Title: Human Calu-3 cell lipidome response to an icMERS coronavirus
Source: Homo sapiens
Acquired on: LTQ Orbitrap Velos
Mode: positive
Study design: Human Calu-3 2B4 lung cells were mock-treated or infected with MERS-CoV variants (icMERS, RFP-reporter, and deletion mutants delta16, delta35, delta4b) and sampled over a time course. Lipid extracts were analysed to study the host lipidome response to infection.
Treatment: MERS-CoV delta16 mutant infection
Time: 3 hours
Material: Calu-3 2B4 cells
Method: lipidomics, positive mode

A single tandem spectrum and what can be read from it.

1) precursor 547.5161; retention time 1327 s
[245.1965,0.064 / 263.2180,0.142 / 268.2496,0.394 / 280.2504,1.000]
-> Candidate ion formulas, none certain: C35H67N2O2+ 0.72. Top candidate: [M+H]+ of C35H66N2O2. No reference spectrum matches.
